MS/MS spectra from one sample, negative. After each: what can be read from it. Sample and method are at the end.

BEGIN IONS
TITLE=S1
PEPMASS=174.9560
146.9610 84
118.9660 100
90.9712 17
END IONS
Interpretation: Likely calcium adduct ion: CaC3H3O6-. Confidence 0.89. Eluted at 12.8 min. Energy setting: 35.

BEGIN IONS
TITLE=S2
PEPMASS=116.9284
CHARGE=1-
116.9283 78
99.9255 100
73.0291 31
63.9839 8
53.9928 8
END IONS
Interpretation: Reads as inorganic or metal-containing ion. Confidence 0.65. Eluted at 12.8 min. Energy setting: 35.

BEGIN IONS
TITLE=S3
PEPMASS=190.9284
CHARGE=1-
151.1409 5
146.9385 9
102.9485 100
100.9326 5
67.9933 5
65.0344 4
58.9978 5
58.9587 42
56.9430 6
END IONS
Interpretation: Reads as inorganic or metal-containing ion. Confidence 0.80. Eluted at 12.8 min. Energy setting: 35.

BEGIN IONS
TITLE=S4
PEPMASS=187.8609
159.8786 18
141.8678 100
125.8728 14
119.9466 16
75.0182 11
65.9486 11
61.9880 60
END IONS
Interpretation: Reads as inorganic or metal-containing ion. This scan alone may not settle the call. Confidence 0.78. Eluted at 12.8 min. Energy setting: 35.

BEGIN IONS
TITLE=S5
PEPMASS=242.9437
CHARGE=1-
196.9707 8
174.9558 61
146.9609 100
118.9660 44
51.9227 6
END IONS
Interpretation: Reads as inorganic or metal-containing ion. This scan alone may not settle the call. Confidence 0.78. Eluted at 12.9 min. Energy setting: 35.

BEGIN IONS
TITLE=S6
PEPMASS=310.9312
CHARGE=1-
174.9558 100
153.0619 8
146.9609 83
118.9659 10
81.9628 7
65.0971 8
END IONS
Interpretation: Reads as inorganic or metal-containing ion. Confidence 0.80. Eluted at 12.8 min. Energy setting: 35.

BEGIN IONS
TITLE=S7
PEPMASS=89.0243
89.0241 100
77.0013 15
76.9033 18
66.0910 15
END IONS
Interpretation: Composition C3H5O3-; not identified further. This scan alone may not settle the call. Eluted at 12.9 min. Energy setting: 35.

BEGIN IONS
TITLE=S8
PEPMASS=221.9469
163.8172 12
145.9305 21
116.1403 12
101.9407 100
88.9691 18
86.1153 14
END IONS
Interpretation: Reads as inorganic or metal-containing ion. Confidence 0.80. Eluted at 12.9 min. Energy setting: 35.

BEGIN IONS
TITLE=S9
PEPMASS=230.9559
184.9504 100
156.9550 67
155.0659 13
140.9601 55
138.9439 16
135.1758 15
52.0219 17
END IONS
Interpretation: Reads as inorganic or metal-containing ion. This scan alone may not settle the call. Confidence 0.78. Eluted at 12.8 min. Energy setting: 35.

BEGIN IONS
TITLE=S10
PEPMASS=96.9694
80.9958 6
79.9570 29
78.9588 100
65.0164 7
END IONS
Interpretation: Reads as inorganic or metal-containing ion. Confidence 0.65. Eluted at 12.8 min. Energy setting: 35.

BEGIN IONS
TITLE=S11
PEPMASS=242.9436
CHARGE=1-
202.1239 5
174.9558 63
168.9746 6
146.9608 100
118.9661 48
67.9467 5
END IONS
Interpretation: Reads as inorganic or metal-containing ion. This scan alone may not settle the call. Confidence 0.78. Eluted at 12.8 min. Energy setting: 35.

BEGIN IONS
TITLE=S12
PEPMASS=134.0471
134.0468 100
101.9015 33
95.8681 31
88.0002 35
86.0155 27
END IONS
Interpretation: Best ion formula, uncertain: C5H4N5-. Some main peaks are unassigned, so the spectrum may be mixed. Eluted at 12.8 min. Energy setting: 35.

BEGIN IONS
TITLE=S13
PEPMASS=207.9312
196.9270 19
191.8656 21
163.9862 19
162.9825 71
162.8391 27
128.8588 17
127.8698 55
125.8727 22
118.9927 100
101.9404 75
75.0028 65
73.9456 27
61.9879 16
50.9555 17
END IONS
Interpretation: Reads as inorganic or metal-containing ion. Confidence 0.80. Eluted at 12.8 min. Energy setting: 35.

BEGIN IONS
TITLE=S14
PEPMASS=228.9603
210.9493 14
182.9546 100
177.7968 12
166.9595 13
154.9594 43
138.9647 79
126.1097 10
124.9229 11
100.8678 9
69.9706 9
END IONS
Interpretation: Reads as inorganic or metal-containing ion. Confidence 0.80. Eluted at 12.8 min. Energy setting: 35.

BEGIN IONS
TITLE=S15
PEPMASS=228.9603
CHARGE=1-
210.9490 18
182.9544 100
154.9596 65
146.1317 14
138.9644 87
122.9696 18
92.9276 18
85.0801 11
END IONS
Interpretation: Reads as inorganic or metal-containing ion. Confidence 0.80. Eluted at 12.7 min. Energy setting: 35.

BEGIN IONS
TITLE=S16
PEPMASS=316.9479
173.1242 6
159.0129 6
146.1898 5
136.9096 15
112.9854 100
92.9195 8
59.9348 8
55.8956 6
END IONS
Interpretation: Reads as inorganic or metal-containing ion. Confidence 0.80. Eluted at 12.8 min. Energy setting: 35.

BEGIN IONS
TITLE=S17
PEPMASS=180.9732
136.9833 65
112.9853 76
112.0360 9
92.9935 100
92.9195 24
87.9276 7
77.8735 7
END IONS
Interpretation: [M-H+HCOONa]- of C2HF3O2; best candidate, uncertain: Trifluoroacetic acid, O=C(O)C(F)(F)F. This ion alone may not settle the call. Confidence 0.65. Eluted at 12.7 min. Energy setting: 35.
Peak assignments: 112.9853: C2F3O2- (loss of CHNaO2); 136.9833: C2HF3NaO2- (loss of CO2)

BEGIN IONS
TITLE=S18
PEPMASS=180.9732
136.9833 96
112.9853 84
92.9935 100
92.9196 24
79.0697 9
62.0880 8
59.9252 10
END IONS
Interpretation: Reads as inorganic or metal-containing ion. Confidence 0.80. Eluted at 12.8 min. Energy setting: 35.

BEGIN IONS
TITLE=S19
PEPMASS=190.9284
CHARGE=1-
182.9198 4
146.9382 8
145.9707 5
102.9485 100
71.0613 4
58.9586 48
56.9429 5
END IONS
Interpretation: Reads as inorganic or metal-containing ion. Confidence 0.80. Eluted at 12.9 min. Energy setting: 35.

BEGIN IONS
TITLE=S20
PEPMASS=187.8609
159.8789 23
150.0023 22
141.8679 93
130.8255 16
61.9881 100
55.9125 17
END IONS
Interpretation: Reads as inorganic or metal-containing ion. Confidence 0.80. Eluted at 12.8 min. Energy setting: 35.

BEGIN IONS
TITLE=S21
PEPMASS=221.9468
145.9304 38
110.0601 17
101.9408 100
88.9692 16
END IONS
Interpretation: Reads as metal adduct ion. Confidence 0.60. Eluted at 12.8 min. Energy setting: 35.

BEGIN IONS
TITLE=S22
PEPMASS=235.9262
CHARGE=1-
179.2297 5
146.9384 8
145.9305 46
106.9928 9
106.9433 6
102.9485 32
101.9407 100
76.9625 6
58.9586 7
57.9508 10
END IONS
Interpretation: Reads as inorganic or metal-containing ion. Confidence 0.80. Eluted at 12.8 min. Energy setting: 35.

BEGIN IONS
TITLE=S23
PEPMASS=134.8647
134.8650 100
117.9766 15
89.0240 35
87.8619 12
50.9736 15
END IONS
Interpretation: Reads as inorganic or metal-containing ion. Confidence 0.65. Eluted at 12.8 min. Energy setting: 35.

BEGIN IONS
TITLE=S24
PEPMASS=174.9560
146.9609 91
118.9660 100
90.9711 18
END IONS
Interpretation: Likely calcium adduct ion: CaC3H3O6-. Confidence 0.89. Eluted at 12.7 min. Energy setting: 35.

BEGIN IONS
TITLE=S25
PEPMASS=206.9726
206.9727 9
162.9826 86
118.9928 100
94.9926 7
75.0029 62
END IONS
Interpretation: Reads as inorganic or metal-containing ion. This scan alone may not settle the call. Confidence 0.78. Eluted at 12.8 min. Energy setting: 35.

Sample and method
Source: Vibrio cholerae
MS platform: Thermo Fusion Orbitrap
Strain: N16961 background
Material: bacterial cells
Method: rp neg
Genotype: wild type
Sample: sample source: Bacterial origin
Study: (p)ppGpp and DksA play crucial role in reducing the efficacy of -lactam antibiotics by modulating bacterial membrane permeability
